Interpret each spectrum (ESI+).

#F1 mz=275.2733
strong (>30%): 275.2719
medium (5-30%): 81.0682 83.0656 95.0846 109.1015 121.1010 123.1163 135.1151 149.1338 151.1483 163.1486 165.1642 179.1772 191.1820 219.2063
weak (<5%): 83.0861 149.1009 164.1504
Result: The ion is C20H35+. Another ion of the same compound would help confirm this. It comes off at 379 s.

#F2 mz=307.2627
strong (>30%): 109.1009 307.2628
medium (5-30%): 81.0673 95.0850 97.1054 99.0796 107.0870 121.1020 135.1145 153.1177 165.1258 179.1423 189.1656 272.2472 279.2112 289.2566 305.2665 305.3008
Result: The ion is C20H35O2+. It comes off at 366 s.

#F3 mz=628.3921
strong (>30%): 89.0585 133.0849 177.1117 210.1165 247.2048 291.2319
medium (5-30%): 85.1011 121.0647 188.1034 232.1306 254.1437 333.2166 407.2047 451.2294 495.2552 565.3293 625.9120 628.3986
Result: By mass alone: 121.0647 C8H9O+, 85.1011 C6H13+. No confident formula. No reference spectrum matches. It comes off at 375 s.

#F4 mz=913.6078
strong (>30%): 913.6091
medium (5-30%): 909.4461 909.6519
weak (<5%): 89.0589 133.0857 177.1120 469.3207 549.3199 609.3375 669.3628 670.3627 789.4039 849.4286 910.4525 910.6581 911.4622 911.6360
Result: Best ion formula, uncertain: C44H90NaO17+. Another ion of the same compound would help confirm this. It comes off at 388 s.

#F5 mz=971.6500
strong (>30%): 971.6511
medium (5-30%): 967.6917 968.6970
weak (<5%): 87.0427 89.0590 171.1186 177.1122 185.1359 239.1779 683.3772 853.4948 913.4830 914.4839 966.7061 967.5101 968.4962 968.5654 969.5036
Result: By mass alone: 89.0590 C4H9O2+. No confident formula. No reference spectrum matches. It comes off at 406 s.

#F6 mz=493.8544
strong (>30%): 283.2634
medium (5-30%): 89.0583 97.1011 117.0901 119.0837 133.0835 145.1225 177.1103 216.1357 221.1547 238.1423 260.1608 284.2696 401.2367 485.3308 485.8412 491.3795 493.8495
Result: By mass alone: 97.1011 C7H13+. No confident formula. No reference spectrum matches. It comes off at 449 s.

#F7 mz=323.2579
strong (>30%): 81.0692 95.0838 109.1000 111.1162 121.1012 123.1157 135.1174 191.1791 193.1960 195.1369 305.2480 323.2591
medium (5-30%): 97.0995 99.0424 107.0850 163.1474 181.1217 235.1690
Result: C20H35O3+; most likely C20H34O3 as [M+H]+. No structure assigned. It comes off at 383 s.
Fragment ions: 81.0692 C6H9+ | 107.0850 C8H11+ | 109.1000 C8H13+ | 111.1162 C8H15+ | 121.1012 C9H13+ | 123.1157 C9H15+ | 135.1174 C10H15+ | 163.1474 C12H19+ | 181.1217 C11H17O2+ | 191.1791 C14H23+ | 195.1369 C12H19O2+ | 235.1690 C15H23O2+ (loss of C5H12O) | 323.2591 C20H35O3+ (precursor)

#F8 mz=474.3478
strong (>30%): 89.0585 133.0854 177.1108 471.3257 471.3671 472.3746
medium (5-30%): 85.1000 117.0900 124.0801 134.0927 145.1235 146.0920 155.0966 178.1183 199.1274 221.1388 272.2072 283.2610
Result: By mass alone: 146.0920 C5H12N3O2+, 133.0854 C6H13O3+. No confident formula. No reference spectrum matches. It comes off at 449 s.

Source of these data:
Organism or sample type: Homo sapiens
Instrument: maXis impact HD
Extract: 90% ethanol-water
Method: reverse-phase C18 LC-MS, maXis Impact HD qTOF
Material: stool (fecal swab)
Study: American Gut Phase 1 - Metabolomics
Keywords: human, stool, fecal, metabolome
